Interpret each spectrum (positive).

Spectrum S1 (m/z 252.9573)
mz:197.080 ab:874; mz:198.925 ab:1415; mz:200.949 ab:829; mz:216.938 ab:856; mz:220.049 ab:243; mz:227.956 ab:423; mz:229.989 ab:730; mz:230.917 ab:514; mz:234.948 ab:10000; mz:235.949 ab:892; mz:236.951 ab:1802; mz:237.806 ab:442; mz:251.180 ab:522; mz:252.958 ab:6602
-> Likely inorganic or metal-containing ion. Retention time: 1.2 min.

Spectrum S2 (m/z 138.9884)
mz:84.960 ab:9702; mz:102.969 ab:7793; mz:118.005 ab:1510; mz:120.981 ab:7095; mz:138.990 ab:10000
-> Likely inorganic or metal-containing ion. Retention time: 1.3 min.

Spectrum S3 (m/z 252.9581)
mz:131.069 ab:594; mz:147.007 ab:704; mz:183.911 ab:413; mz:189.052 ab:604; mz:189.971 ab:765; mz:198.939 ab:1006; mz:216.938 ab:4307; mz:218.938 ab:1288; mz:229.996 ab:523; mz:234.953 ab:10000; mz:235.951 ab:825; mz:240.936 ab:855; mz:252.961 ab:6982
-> Likely inorganic or metal-containing ion. This scan alone may not settle the call. Retention time: 1.3 min.

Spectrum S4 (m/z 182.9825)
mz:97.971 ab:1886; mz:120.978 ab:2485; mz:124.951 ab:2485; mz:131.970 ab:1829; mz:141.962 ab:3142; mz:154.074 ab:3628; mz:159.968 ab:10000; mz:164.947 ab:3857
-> Likely inorganic or metal-containing ion. This scan alone may not settle the call. Retention time: 1.3 min.

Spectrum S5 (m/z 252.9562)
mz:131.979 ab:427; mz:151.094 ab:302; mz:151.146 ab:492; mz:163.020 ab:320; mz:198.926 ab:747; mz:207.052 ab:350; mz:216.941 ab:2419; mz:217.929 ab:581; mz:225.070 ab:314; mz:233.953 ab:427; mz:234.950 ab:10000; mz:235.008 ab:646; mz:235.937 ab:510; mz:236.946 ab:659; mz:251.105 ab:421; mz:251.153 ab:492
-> Likely inorganic or metal-containing ion. Retention time: 1.3 min.

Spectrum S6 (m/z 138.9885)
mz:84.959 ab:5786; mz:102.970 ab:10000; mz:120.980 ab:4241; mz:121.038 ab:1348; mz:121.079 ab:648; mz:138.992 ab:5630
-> Likely inorganic or metal-containing ion. Retention time: 1.3 min.

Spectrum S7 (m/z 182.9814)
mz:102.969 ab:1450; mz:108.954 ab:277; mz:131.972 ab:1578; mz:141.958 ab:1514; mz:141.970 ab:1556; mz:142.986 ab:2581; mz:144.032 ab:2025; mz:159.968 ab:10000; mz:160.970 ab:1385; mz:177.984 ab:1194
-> Likely inorganic or metal-containing ion. This scan alone may not settle the call. Retention time: 1.3 min.

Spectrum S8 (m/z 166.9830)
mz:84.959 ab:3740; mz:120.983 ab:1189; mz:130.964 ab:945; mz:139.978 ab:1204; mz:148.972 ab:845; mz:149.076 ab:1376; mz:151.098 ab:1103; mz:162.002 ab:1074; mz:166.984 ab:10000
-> Likely inorganic or metal-containing ion. This scan alone may not settle the call. Retention time: 1.3 min.

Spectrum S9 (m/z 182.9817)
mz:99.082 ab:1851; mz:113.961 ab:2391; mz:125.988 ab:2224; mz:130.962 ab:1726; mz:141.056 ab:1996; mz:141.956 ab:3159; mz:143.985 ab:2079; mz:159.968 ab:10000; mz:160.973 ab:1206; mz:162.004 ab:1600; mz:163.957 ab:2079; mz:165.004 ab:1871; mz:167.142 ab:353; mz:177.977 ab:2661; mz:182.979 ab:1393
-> Likely inorganic or metal-containing ion. This scan alone may not settle the call. Retention time: 1.3 min.

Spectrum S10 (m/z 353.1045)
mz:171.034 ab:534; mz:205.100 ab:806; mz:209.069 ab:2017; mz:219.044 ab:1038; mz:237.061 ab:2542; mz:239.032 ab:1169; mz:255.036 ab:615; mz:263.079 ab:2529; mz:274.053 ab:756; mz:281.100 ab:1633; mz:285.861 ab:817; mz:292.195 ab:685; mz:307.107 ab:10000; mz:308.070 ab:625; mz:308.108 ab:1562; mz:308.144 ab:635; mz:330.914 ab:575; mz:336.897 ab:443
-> Candidate ion formulas, none certain: C19H18N2O3P+, score 0.14. Retention time: 1.4 min.

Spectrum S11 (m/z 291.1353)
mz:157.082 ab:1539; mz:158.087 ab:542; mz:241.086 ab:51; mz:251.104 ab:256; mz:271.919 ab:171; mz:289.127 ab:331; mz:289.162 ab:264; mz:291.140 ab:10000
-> Best ion formula, uncertain: C18H20NaO2+. Another ion of the same compound would help confirm this. Retention time: 1.4 min.

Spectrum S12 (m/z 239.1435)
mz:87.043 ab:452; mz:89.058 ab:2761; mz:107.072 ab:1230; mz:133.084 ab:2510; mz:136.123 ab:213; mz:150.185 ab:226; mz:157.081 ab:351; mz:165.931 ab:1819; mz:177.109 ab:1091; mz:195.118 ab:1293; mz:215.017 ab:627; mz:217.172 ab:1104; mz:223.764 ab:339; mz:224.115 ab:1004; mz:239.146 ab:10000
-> Low-mass fragments fit 89.058 C4H9O2+. Retention time: 1.4 min.

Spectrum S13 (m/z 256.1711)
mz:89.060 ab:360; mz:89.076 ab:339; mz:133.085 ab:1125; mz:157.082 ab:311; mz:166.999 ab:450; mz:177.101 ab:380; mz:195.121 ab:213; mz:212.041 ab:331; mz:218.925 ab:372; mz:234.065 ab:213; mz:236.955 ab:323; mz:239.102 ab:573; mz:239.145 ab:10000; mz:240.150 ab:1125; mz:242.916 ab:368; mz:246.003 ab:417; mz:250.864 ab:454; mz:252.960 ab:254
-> Precursor loses NH3 to 239.145. Candidate ion formulas, none certain: C17H22NO+, score 0.71. The first would be C17H21NO as [M+H]+. Retention time: 1.4 min.

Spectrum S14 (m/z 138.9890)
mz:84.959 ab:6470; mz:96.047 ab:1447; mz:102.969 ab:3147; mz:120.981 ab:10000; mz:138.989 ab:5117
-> Likely inorganic or metal-containing ion. This scan alone may not settle the call. Retention time: 1.4 min.

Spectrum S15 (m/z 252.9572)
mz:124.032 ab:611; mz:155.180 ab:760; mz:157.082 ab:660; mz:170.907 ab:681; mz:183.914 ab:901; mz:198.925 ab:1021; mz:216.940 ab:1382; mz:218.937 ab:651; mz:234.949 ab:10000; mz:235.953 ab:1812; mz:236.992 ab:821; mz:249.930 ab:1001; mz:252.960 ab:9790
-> Likely inorganic or metal-containing ion. Retention time: 1.4 min.

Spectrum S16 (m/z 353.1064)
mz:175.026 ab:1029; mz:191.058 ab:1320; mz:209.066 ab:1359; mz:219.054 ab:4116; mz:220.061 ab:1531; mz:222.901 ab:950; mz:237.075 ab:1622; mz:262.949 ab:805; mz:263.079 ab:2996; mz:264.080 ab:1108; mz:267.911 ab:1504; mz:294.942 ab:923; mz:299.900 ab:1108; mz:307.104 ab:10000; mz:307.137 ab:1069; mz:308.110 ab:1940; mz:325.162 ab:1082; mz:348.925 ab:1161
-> Candidate ion formulas, none certain: C18H17N4O2S+, score 0.17. Retention time: 1.4 min.

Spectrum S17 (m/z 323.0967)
mz:97.100 ab:1099; mz:166.085 ab:1191; mz:207.057 ab:1572 C13H7N2O+; mz:219.052 ab:1466 C12H8N2NaO+; mz:233.070 ab:3206; mz:234.073 ab:1084; mz:237.059 ab:1023; mz:251.081 ab:5298; mz:251.122 ab:1298; mz:260.113 ab:1053; mz:271.918 ab:1053; mz:277.096 ab:10000 C15H14N2NaO2+ (loss of CH2O2); mz:278.097 ab:626; mz:295.100 ab:1023; mz:295.183 ab:1786; mz:296.110 ab:1038; mz:297.099 ab:779; mz:303.086 ab:825
-> Best ion formula, uncertain: C16H16N2NaO4+. Retention time: 1.5 min.

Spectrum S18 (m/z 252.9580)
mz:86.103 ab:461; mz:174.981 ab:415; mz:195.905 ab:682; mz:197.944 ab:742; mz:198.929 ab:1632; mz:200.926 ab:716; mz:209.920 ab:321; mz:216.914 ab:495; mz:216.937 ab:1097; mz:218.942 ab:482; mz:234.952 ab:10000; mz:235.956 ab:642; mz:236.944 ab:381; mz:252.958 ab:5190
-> Likely inorganic or metal-containing ion. Retention time: 1.6 min.

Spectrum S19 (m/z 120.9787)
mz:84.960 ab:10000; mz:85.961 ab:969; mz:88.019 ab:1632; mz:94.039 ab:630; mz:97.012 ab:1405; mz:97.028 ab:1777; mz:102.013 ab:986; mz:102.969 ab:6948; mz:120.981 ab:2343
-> Likely inorganic or metal-containing ion. Retention time: 1.7 min.

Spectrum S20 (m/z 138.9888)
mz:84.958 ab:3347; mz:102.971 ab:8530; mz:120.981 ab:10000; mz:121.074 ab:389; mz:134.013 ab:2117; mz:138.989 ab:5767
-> Likely inorganic or metal-containing ion. This scan alone may not settle the call. Retention time: 1.7 min.

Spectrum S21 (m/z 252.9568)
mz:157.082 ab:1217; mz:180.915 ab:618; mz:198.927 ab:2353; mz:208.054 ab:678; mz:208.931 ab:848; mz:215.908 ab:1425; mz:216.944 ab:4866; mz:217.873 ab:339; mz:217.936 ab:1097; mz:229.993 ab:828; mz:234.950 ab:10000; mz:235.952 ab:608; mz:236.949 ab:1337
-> Likely inorganic or metal-containing ion. Retention time: 1.7 min.

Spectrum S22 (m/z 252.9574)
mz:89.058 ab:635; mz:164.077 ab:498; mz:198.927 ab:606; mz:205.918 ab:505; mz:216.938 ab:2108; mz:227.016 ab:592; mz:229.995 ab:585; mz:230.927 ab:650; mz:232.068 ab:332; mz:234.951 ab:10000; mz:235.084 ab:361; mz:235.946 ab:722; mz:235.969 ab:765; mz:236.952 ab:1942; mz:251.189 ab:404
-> Likely inorganic or metal-containing ion. Retention time: 1.8 min.

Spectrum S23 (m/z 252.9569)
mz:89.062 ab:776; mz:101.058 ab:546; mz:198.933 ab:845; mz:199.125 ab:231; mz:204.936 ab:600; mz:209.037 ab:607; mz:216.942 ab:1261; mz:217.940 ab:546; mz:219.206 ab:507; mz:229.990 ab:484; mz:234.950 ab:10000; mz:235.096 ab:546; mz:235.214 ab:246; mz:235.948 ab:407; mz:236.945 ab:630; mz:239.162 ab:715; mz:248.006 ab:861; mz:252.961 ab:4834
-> Likely inorganic or metal-containing ion. Retention time: 1.8 min.

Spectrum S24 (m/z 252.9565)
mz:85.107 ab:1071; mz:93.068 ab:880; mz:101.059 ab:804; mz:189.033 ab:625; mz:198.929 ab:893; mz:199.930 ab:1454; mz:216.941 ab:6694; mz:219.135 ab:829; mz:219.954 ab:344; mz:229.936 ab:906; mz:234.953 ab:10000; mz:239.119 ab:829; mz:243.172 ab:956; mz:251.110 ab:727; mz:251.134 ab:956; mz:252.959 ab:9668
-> Likely inorganic or metal-containing ion. Retention time: 1.8 min.

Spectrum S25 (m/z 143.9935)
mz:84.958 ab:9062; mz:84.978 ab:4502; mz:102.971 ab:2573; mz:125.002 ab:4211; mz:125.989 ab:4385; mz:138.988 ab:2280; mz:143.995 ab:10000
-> Likely inorganic or metal-containing ion. Retention time: 1.9 min.

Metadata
Sample origin: Homo sapiens
Instrument: maXis
Preparation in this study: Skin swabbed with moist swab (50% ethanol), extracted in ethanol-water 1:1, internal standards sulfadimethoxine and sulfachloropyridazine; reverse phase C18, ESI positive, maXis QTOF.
Material: facial skin swab
Clinical group: healthy
Extract: ethanol-water 1:1
Method: C18 reverse phase, ESI positive, maXis
Title: Shiseido skin samples
